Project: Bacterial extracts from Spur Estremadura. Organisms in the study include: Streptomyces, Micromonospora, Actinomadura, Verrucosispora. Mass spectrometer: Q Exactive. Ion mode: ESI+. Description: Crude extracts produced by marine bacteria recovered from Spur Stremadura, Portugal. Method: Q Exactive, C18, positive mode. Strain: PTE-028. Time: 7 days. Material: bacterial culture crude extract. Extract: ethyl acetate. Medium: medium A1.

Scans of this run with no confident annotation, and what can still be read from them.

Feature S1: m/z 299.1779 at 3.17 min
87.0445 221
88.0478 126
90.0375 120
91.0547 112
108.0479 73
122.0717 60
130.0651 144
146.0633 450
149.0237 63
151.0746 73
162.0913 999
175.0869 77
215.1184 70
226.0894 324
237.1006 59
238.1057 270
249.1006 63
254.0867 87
Candidate ion formulas, none certain: C15H27N2O2S+ 0.21. Low-mass fragments fit 91.0547 C7H7+, 87.0445 C4H7O2+.

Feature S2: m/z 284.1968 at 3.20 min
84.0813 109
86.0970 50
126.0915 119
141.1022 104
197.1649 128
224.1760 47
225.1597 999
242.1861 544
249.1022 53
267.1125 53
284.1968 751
Fragment formulas: 242.1861 C12H24N3O2+, 225.1597 C12H21N2O2+, 197.1649 C11H21N2O+, 141.1022 C7H13N2O+, 126.0915 C7H12NO+, 84.0813 C5H10N+. Ion C14H26N3O3+, likely [M+H]+ of C14H25N3O3; structure open.
Ranked candidates for C14H25N3O3 [M+H]+: CC(=O)NCCCCC1NC(=O)C(CC(C)C)NC1=O (in silico): 0.13; none of these: 0.87

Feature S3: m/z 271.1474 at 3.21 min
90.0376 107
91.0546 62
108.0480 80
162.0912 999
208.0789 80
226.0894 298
Candidate ion formulas, none certain: C13H23N2O2S+ 0.87. Top candidate: [M+H]+ of C13H22N2O2S. Precursor loses C2H7N to 226.0894. Low-mass fragments fit 91.0546 C7H7+.
